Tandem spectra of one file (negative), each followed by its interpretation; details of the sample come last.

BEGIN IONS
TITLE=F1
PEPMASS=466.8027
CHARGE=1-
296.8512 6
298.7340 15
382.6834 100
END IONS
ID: Reads as inorganic or metal-containing ion. It comes off at 11.5 min. Collision energy 35.

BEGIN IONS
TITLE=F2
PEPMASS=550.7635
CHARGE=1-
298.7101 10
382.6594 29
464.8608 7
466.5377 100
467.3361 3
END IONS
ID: Reads as inorganic or metal-containing ion. It comes off at 11.5 min. Collision energy 35.

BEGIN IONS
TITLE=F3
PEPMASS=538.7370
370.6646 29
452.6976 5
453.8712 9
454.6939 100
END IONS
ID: Reads as inorganic or metal-containing ion. It comes off at 11.5 min. Collision energy 35.

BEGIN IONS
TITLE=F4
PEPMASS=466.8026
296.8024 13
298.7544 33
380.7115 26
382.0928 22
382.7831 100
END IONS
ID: Reads as inorganic or metal-containing ion. It comes off at 11.5 min. Collision energy 35.

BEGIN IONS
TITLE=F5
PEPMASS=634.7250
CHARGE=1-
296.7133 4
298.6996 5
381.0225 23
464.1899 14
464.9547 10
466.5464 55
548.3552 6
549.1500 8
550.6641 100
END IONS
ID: Reads as inorganic or metal-containing ion. It comes off at 11.6 min. Collision energy 35.

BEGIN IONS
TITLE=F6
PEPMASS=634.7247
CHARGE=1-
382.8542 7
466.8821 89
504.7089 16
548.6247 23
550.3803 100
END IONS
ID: Reads as inorganic or metal-containing ion. It comes off at 11.6 min. Collision energy 35.

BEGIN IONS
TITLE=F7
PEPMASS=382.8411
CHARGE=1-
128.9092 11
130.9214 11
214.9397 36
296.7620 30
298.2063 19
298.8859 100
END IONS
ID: Reads as inorganic or metal-containing ion. It comes off at 11.7 min. Collision energy 35.

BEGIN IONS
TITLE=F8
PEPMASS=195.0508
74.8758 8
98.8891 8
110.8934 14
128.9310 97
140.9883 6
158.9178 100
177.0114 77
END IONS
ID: Tentative composition C6H11O7-. A better scan would help confirm this. Much of the strong signal is not assigned to this ion. It comes off at 11.9 min. Collision energy 35.

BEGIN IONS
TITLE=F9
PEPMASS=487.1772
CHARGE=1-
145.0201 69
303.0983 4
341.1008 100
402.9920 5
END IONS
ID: Tentative formulas, best first: C25H26F3N4OS- 0.22. It comes off at 11.9 min. Collision energy 35.

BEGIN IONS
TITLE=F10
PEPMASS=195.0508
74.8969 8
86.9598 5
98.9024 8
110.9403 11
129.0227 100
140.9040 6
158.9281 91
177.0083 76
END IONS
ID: Tentative composition C6H11O7-. Much of the strong signal is not assigned to this ion. The spectrum may be mixed. It comes off at 11.9 min. Collision energy 35.

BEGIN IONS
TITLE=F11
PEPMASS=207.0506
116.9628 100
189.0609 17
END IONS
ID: Tentative composition C7H11O7-. Another ion of the same compound would help confirm this. Much of the strong signal is not assigned to this ion. The spectrum may be mixed. It comes off at 11.9 min. Collision energy 35.

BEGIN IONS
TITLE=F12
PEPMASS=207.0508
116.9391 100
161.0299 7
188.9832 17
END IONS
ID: The ion is C7H11O7-. Another ion of the same compound would help confirm this. Much of the strong signal is not assigned to this ion. It comes off at 11.9 min. Collision energy 35.

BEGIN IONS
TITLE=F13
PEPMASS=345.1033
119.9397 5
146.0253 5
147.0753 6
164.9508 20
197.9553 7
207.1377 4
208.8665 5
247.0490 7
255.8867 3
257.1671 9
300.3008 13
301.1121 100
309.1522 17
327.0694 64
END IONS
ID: Tentative formulas, best first: C16H17N4O3S- 0.10. It comes off at 12.0 min. Collision energy 35.

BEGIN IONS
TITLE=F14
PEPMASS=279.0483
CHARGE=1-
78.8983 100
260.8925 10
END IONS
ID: Reads as inorganic or metal-containing ion. It comes off at 12.1 min. Collision energy 35.

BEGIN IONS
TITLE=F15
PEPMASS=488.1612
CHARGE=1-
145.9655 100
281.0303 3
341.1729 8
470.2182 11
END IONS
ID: Tentative formulas, best first: C25H25F3N3O2S- 0.44. It comes off at 12.1 min. Collision energy 35.

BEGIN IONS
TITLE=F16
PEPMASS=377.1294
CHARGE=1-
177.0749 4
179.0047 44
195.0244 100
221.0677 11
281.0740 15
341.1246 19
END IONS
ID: Tentative formulas, best first: C17H21N4O4S- 0.16. It comes off at 12.2 min. Collision energy 35.

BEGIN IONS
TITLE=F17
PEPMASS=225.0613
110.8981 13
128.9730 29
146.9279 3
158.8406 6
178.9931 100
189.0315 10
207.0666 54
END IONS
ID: Tentative composition C7H13O8-. A better scan would help confirm this. Much of the strong signal is not assigned to this ion. It comes off at 12.3 min. Collision energy 35.

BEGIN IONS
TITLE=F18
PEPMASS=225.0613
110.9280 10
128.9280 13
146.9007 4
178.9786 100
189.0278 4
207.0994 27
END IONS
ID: Tentative composition C7H13O8-. Much of the strong signal is not assigned to this ion. It comes off at 12.3 min. Collision energy 35.

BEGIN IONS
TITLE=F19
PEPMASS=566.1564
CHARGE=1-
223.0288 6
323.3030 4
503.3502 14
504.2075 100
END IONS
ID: Tentative formulas, best first: C22H34NO12P2- 0.30. It comes off at 12.5 min. Collision energy 35.

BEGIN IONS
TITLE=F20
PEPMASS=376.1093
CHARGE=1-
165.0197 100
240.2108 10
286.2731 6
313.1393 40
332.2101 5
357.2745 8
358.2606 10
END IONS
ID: Tentative composition C11H22NO13-. It comes off at 12.6 min. Collision energy 35.
Annotated peaks: 165.0197: C8H5O4-

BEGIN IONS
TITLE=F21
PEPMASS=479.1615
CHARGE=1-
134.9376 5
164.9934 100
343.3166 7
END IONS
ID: Tentative formulas, best first: C24H26F3N2O3S- 0.33. It comes off at 12.6 min. Collision energy 35.

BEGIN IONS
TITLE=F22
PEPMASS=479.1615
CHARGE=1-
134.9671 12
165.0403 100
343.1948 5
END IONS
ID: Tentative formulas, best first: C24H26F3N2O3S- 0.55; C27H25F2N2O2S- 0.42. Top candidate: [M-H]- of C24H27F3N2O3S. It comes off at 12.6 min. Collision energy 35.

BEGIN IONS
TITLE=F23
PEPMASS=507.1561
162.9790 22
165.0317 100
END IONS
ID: Tentative formulas, best first: C22H29N4O6P2- 0.43. The spectrum may be mixed. It comes off at 12.7 min. Collision energy 35.

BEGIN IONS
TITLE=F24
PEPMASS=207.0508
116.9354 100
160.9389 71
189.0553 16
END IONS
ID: Tentative composition C7H11O7-. Much of the strong signal is not assigned to this ion. It comes off at 12.7 min. Collision energy 35.

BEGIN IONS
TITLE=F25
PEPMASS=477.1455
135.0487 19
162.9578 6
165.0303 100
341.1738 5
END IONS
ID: Tentative formulas, best first: C21H25N4O7S- 0.11. It comes off at 12.8 min. Collision energy 35.

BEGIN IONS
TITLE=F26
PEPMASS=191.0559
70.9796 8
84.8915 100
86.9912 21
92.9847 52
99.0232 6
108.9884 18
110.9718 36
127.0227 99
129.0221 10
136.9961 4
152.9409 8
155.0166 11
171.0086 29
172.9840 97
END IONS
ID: Tentative composition C7H11O6-. Much of the strong signal is not assigned to this ion. It comes off at 13.2 min. Collision energy 35.

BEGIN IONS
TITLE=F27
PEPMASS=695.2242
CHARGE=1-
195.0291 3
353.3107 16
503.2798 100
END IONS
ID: Tentative composition C25H43O22-. A better scan would help confirm this. Much of the strong signal is not assigned to this ion. It comes off at 13.3 min. Collision energy 35.

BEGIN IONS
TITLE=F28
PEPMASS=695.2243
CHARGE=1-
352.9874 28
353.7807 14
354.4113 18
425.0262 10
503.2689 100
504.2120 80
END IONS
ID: Tentative composition C25H43O22-. A better scan would help confirm this. It comes off at 13.3 min. Collision energy 35.

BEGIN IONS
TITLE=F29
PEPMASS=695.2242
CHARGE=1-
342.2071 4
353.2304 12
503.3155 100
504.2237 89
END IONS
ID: Tentative composition C25H43O22-. A better scan would help confirm this. It comes off at 13.4 min. Collision energy 35.

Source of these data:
Listed for the study as a whole: Petroselinum crispum, blank sample
Instrument: LTQ-FT (Thermo Fisher Scientific)
Sample metadata: cultivar: Paramount; treatment: cultivation shelf grown; tissue: shoot
Project: LC-MS analysis of parsley
Repository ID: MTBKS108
